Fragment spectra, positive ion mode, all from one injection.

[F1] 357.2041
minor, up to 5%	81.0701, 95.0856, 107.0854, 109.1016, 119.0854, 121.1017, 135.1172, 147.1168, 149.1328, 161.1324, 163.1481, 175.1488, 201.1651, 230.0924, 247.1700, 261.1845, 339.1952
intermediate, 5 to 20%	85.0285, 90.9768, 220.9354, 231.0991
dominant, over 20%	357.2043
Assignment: C20H30NaO4+; most likely C20H30O4 as [M+Na]+. No structure assigned. This scan alone may not settle the call. Eluted at 5.3 min.
Peak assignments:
81.0701 = C6H9+
85.0285 = C4H5O2+
95.0856 = C7H11+
107.0854 = C8H11+
109.1016 = C8H13+
119.0854 = C9H11+
121.1017 = C9H13+
135.1172 = C10H15+
147.1168 = C11H15+
149.1328 = C11H17+
161.1324 = C12H17+
163.1481 = C12H19+
175.1488 = C13H19+
230.0924 = C12H15NaO3+•
231.0991 = C12H16NaO3+
247.1700 = C16H23O2+
261.1845 = C17H25O2+ (loss of C3H5NaO2)
357.2043 = precursor

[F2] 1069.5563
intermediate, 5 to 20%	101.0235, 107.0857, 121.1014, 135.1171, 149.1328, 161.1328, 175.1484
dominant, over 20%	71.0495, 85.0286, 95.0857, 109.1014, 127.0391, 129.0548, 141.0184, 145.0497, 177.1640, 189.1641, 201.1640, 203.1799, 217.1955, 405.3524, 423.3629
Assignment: Fragments with one fitting formula: 161.1328 C12H17+, 149.1328 C11H17+, 135.1171 C10H15+, 129.0548 C6H9O3+, 127.0391 C6H7O3+, 121.1014 C9H13+, 109.1014 C8H13+, 107.0857 C8H11+, 101.0235 C4H5O3+, 95.0857 C7H11+, 85.0286 C4H5O2+, 71.0495 C4H7O+. Eluted at 5.3 min.

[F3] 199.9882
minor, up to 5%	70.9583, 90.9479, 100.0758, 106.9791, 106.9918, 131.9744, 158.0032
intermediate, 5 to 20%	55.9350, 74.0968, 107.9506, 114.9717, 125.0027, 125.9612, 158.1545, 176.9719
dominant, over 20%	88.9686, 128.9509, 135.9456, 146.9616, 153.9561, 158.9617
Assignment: Likely inorganic or metal-containing ion. Eluted at 5.3 min.
